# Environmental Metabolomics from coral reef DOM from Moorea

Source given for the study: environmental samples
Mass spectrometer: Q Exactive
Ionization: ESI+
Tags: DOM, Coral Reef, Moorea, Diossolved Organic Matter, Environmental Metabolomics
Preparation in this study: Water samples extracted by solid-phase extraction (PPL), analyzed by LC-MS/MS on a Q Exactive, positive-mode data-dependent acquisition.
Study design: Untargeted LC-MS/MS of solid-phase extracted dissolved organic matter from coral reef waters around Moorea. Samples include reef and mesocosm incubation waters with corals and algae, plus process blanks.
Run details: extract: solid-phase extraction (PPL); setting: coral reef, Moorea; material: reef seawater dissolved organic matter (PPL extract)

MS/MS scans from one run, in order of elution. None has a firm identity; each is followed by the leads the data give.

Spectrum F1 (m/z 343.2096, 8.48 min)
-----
81.0701  6.5 "C6H9+"
93.0702  7.1 "C7H9+"
107.0857  5.8 "C8H11+"
121.1013  6.6 "C9H13+"
133.1014  6.2 "C10H13+"
159.1172  5.5 "C12H15+ (C4H17NaO6 lost)"
240.2327  18.0
293.1942  12.4
311.2032  9.3
343.2102  100.0 "precursor"
-----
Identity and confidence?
Tentative composition C16H32NaO6+. Another ion of the same compound would help confirm this.

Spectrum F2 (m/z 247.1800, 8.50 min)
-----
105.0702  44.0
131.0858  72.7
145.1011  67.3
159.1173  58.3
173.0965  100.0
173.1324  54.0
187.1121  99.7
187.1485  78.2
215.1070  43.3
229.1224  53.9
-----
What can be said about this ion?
By mass alone: 173.1324 C13H17+, 159.1173 C12H15+, 145.1011 C11H13+, 131.0858 C10H11+, 105.0702 C8H9+. Candidate ion formulas, none certain: C15H23N2O+ (score 0.13, explains 81%). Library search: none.

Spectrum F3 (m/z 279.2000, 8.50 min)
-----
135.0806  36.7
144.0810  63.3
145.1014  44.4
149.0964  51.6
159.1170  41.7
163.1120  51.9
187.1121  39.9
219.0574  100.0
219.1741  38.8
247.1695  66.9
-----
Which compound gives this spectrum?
Formula: undetermined. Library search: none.

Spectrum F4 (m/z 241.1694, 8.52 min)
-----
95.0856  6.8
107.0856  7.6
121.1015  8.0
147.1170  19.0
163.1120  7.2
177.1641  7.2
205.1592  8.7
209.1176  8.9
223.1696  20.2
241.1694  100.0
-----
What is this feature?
By mass alone: 147.1170 C11H15+, 121.1015 C9H13+, 107.0856 C8H11+, 95.0856 C7H11+. Formula: undetermined. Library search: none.

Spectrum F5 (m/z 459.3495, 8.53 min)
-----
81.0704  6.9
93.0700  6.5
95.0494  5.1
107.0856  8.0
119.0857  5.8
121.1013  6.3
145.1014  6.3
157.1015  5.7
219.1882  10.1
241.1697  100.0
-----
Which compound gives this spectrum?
By mass alone: 157.1015 C12H13+, 145.1014 C11H13+, 121.1013 C9H13+, 119.0857 C9H11+, 107.0856 C8H11+, 95.0494 C6H7O+, 93.0700 C7H9+, 81.0704 C6H9+. Formula: undetermined. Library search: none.

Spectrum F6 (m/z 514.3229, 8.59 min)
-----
83.0859  5.9 "C6H11+"
111.0806  5.0 "C7H11O+"
117.0549  100.0 "C5H9O3+"
143.1069  15.7 "C8H15O2+"
161.0812  10.4 "C7H13O4+"
190.1230  5.2 "C12H16NO+"
235.1808  6.9
236.1852  5.5 "C11H26NO4+"
296.2372  11.9
514.3306  8.6
-----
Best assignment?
C23H48NO11+; most likely C23H44O11 as [M+NH4]+. No structure assigned.

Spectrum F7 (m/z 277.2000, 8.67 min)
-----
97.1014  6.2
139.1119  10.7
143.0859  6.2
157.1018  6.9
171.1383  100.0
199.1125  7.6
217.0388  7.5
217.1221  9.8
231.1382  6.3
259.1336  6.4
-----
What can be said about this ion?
By mass alone: 171.1383 C10H19O2+, 97.1014 C7H13+. Formula: undetermined. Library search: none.

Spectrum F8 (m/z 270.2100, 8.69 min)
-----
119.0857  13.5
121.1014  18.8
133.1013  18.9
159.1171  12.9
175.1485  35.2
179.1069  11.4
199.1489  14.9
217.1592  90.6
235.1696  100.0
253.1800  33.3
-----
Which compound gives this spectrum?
Formula: undetermined. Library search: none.

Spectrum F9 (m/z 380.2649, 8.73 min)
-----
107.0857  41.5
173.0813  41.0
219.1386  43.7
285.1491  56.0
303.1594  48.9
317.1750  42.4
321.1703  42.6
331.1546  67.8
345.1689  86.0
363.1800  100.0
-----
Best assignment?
The ion is C18H38NO7+. A better scan would help confirm this. Much of the strong signal is not assigned to this ion.

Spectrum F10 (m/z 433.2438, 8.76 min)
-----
101.0599  32.2 "C5H9O2+"
111.0442  91.4 "C6H7O2+"
115.0755  34.5 "C6H11O2+"
129.0548  70.9 "C6H9O3+"
143.0705  64.7 "C7H11O3+"
147.0655  26.8 "C6H11O4+"
161.0813  79.6 "C7H13O4+"
183.1020  27.3 "C10H15O3+"
201.1121  35.5 "C10H17O4+"
215.1279  100.0 "C11H19O4+"
-----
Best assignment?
C21H37O9+; most likely C21H36O9 as [M+H]+. No structure assigned.

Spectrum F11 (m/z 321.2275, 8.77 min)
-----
89.0599  22.9 "C4H9O2+"
93.0700  5.9 "C7H9+"
107.0858  5.8 "C8H11+"
133.0862  13.9 "C6H13O3+ (C10H20O3 lost)"
133.1013  5.5 "C10H13+ (C6H20O6 lost)"
159.1174  5.4 "C12H15+ (C4H18O6 lost)"
171.1383  100.0 "C10H19O2+ (C6H14O4 lost)"
229.1232  5.4
243.1383  7.4
261.1490  5.8
-----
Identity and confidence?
C16H33O6+; most likely C16H32O6 as [M+H]+. No structure assigned.
Structure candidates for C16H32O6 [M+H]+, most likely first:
  2-[2-[2-(2-hydroxyethoxy)ethoxy]ethoxy]ethyl octanoate, CCCCCCCC(=O)OCCOCCOCCOCCO, p=0.38
  CCCCC(CC)C(=O)OCCOCCOCCOCCO, p=0.09
  not listed, p=0.53

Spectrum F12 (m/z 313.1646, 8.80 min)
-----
87.0443  56.8 "C4H7O2+"
89.0599  2.9
121.0650  100.0 "C8H9O+ (C8H16O5 lost)"
163.0756  2.0
207.1020  52.0 "C12H15O3+ (C4H10O3 lost)"
-----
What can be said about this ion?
C16H25O6+; most likely C16H24O6 as [M+H]+. No structure assigned.
Structure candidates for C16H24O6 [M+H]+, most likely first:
  COc1ccc(CCC(=O)OCCOCCOCCO)cc1 (in silico), p=0.16
  not listed, p=0.84

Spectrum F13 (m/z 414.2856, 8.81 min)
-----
81.0701  41.5 "C6H9+"
93.0700  35.1 "C7H9+"
107.0858  39.8 "C8H11+"
109.1014  32.1 "C8H13+"
121.0652  40.2 "C8H9O+"
145.1014  32.3 "C11H13+"
207.1017  100.0 "C12H15O3+"
347.1864  39.3
365.1586  73.7
365.1977  37.8
-----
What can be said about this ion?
Tentative composition C22H40NO6+.

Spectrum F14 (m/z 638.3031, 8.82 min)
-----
87.0443  21.5 "C4H7O2+"
155.0706  100.0 "C8H11O3+"
173.0812  17.4 "C8H13O4+"
191.0919  6.6 "C8H15O5+"
241.1074  13.5 "C12H17O5+"
259.1179  22.0 "C12H19O6+"
277.1283  5.7 "C12H21O7+"
345.1552  14.1 "C16H25O8+"
363.1663  4.8 "C16H27O9+"
431.1922  3.5
-----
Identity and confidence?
[M+NH4]+ of C28H44O15, probably CC(O)CC(=O)OC(C)CC(=O)OC(C)CC(=O)OC(C)CC(=O)OC(C)CC(=O)OC(C)CC(=O)OC(C)CC(=O)O.
Structure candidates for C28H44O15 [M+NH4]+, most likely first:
  CC(O)CC(=O)OC(C)CC(=O)OC(C)CC(=O)OC(C)CC(=O)OC(C)CC(=O)OC(C)CC(=O)OC(C)CC(=O)O, p=0.75
  not listed, p=0.25

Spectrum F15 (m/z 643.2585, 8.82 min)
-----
195.0631  26.6 "C8H12NaO4+"
213.0737  9.5 "C8H14NaO5+"
281.0997  44.5 "C12H18NaO6+"
299.1099  11.4 "C12H20NaO7+"
367.1370  27.0 "C16H24NaO8+"
385.1476  13.5 "C16H26NaO9+"
453.1739  13.7 "C20H30NaO10+ (C8H14O5 lost)"
471.1846  8.0 "C20H32NaO11+ (C8H12O4 lost)"
539.2110  7.9 "C24H36NaO12+ (C4H8O3 lost)"
643.2580  100.0 "precursor"
-----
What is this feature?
[M+Na]+ of C28H44O15, probably CC(O)CC(=O)OC(C)CC(=O)OC(C)CC(=O)OC(C)CC(=O)OC(C)CC(=O)OC(C)CC(=O)OC(C)CC(=O)O. Class: Carboxylic acids and derivatives.
Structure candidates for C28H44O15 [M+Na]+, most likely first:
  CC(O)CC(=O)OC(C)CC(=O)OC(C)CC(=O)OC(C)CC(=O)OC(C)CC(=O)OC(C)CC(=O)OC(C)CC(=O)O, p=0.80
  not listed, p=0.20

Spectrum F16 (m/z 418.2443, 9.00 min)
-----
81.0702  34.2 "C6H9+"
88.0217  32.9
93.0700  33.9 "C7H9+"
95.0856  35.2 "C7H11+"
107.0854  39.0 "C8H11+"
117.0548  100.0 "C5H9O3+"
137.0605  39.1 "C8H9O2+"
187.0968  41.9 "C9H15O4+"
337.2016  53.0 "C19H29O5+ (CH7NO3 lost)"
373.1863  59.4 "C18H29O8+ (C2H7N lost)"
-----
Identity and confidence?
C20H36NO8+; most likely C20H32O8 as [M+NH4]+. No structure assigned. A better scan would help confirm this.

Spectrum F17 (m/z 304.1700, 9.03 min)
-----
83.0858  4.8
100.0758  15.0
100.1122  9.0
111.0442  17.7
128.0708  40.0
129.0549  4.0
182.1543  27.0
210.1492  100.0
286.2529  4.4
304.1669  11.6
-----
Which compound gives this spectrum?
By mass alone: 128.0708 C6H10NO2+, 111.0442 C6H7O2+, 100.1122 C6H14N+, 100.0758 C5H10NO+. Candidate ion formulas, none certain: C13H26N3O3S+ (score 0.22, explains 95%). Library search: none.

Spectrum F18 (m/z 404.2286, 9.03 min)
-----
95.0859  15.0 "C7H11+"
111.0444  30.5 "C6H7O2+"
121.1012  13.8 "C9H13+"
129.0549  18.2 "C6H9O3+"
156.0812  13.5 "C11H10N+"
169.0865  14.6 "C9H13O3+"
187.0970  61.6 "C9H15O4+"
202.0854  14.2
373.1867  100.0 "C18H29O8+ (CH5N lost)"
387.1060  17.3
-----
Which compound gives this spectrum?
Tentative composition C19H34NO8+.

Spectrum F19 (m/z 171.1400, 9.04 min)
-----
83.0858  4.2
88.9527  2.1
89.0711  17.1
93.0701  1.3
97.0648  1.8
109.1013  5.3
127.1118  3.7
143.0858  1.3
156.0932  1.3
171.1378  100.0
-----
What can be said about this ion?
C10H19O2+; most likely C10H18O2 as [M+H]+. No structure assigned.

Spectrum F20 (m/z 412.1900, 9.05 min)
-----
115.0756  4.0 "C6H11O2+"
131.0493  14.9 "C9H7O+"
167.0262  100.0 "C9H8ClO+"
185.0367  33.1 "C9H10ClO2+"
202.9119  6.0
217.1232  7.6 "C14H17O2+ (C7H14ClNO3 lost)"
227.0838  68.9 "C12H16ClO2+ (C9H15NO3 lost)"
271.2276  4.9
363.1808  3.6
377.1962  3.6
-----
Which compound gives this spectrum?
C21H31ClNO5+; most likely C21H27ClO5 as [M+NH4]+. No structure assigned.

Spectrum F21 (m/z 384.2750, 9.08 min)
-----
81.0702  47.3 "C6H9+"
91.0544  26.1 "C7H7+"
93.0701  41.8 "C7H9+"
105.0701  28.5 "C8H9+"
111.0806  31.2 "C7H11O+"
139.0756  100.0 "C8H11O2+"
147.1171  32.3 "C11H15+"
171.1018  41.2 "C9H15O3+"
189.1277  33.8 "C13H17O+ (C8H21NO4 lost)"
217.1228  77.3
-----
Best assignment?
C21H38NO5+; most likely C21H34O5 as [M+NH4]+. No structure assigned.

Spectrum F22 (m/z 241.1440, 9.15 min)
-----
95.0857  37.4 "C7H11+ (C6H10O4 lost)"
111.0442  63.8 "C6H7O2+ (C7H14O2 lost)"
138.0441  39.7
163.1120  38.7 "C11H15O+ (C2H6O3 lost)"
181.1225  41.1 "C11H17O2+ (C2H4O2 lost)"
191.1070  35.9 "C12H15O2+ (CH6O2 lost)"
200.0704  61.6
209.0758  65.4
217.0389  78.0
241.1408  100.0
-----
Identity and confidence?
Tentative composition C13H21O4+.

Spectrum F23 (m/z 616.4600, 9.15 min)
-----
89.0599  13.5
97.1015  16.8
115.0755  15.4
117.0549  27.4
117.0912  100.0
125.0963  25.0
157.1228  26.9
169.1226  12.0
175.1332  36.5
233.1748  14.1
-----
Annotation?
By mass alone: 169.1226 C10H17O2+, 157.1228 C9H17O2+, 125.0963 C8H13O+, 117.0912 C6H13O2+, 117.0549 C5H9O3+, 115.0755 C6H11O2+, 97.1015 C7H13+, 89.0599 C4H9O2+. Candidate ion formulas, none certain: C37H62NO6+ (score 0.23, explains 98%). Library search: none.

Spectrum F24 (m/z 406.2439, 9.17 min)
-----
88.0218  16.1
95.0858  12.8 "C7H11+"
107.0858  11.2 "C8H11+"
111.0444  26.4 "C6H7O2+"
115.0757  11.5 "C6H11O2+"
129.0549  10.8 "C6H9O3+"
171.1171  9.7 "C13H15+"
201.1124  100.0 "C10H17O4+"
335.2014  13.3
353.2112  11.9
-----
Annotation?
C19H36NO8+; most likely C19H32O8 as [M+NH4]+. No structure assigned.

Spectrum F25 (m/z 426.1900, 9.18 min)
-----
83.0494  4.2 "C5H7O+"
101.0599  14.1 "C5H9O2+"
111.0443  32.2 "C6H7O2+"
129.0548  20.4 "C6H9O3+"
147.0654  5.3 "C6H11O4+"
169.0865  3.1
171.1383  2.9
187.0968  100.0 "C9H15O4+"
223.0741  2.7
263.1048  60.7 "C12H20ClO4+ (C6H13NO4 lost)"
-----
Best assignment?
C18H33ClNO8+; most likely C18H29ClO8 as [M+NH4]+. No structure assigned. Another ion of the same compound would help confirm this.

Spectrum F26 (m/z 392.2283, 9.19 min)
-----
95.0858  7.5 "C7H11+"
111.0443  17.1 "C6H7O2+"
115.0756  10.3 "C6H11O2+"
129.0549  7.3 "C6H9O3+"
201.1124  100.0 "C10H17O4+ (C8H17NO4 lost)"
301.1797  7.2
357.1685  9.1
357.2097  8.5
374.2766  7.4
375.1802  17.3
-----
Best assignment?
C18H34NO8+; most likely C18H30O8 as [M+NH4]+. No structure assigned.

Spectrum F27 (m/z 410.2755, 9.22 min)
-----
89.0599  6.9 "C4H9O2+"
111.0442  10.4 "C6H7O2+"
115.0755  4.9 "C6H11O2+"
129.0550  3.4
143.0706  3.5
145.1226  4.9 "C8H17O2+"
155.0706  21.1 "C8H11O3+"
187.0969  100.0 "C9H15O4+"
251.1858  4.0 "C12H27O5+ (C7H13NO3 lost)"
305.1591  6.6
-----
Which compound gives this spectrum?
Tentatively CCCCCOCCOCCOCCOCCOC(=O)CCCCC(=O)O or a related isomer (C19H36O8, [M+NH4]+).

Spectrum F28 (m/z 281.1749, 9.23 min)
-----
107.0857  12.7 "C8H11+ (C8H14O4 lost)"
111.0442  10.0 "C6H7O2+ (C10H18O2 lost)"
137.0599  100.0 "C8H9O2+ (C8H16O2 lost)"
185.1327  9.4 "C14H17+ (C2H8O4 lost)"
203.1434  12.6 "C14H19O+ (C2H6O3 lost)"
213.1277  9.7 "C15H17O+ (CH8O3 lost)"
221.1538  7.8 "C14H21O2+ (C2H4O2 lost)"
231.1383  7.1 "C15H19O2+ (CH6O2 lost)"
249.1487  36.8 "C15H21O3+ (CH4O lost)"
267.1593  43.6 "C15H23O4+ (CH2 lost)"
-----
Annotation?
C16H25O4+; most likely C16H24O4 as [M+H]+. No structure assigned.

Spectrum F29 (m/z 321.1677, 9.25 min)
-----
95.0858  8.7 "C7H11+"
133.1015  8.3 "C10H13+ (C6H13NaO5 lost)"
165.1276  7.3 "C11H17O+ (C5H9NaO4 lost)"
189.0914  7.2
190.0949  15.2
222.1212  9.0
243.1386  9.1 "C16H19O2+ (H7NaO3 lost)"
289.1431  7.8
290.1684  11.2
321.1679  100.0 "precursor"
-----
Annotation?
Tentative composition C16H26NaO5+. A better scan would help confirm this.

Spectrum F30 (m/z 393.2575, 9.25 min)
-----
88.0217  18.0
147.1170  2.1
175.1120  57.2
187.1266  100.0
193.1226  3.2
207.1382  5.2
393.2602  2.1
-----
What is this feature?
Candidate ion formulas, none certain: C22H37N2O2S+ (score 0.88, explains 100%). If right, neutral C22H36N2O2S, [M+H]+. Under C22H37N2O2S+: peaks explained: 207.1382 C13H19O2+, 187.1266 C9H19N2S+, 175.1120 C12H15O+, 88.0217 C3H6NS+. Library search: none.
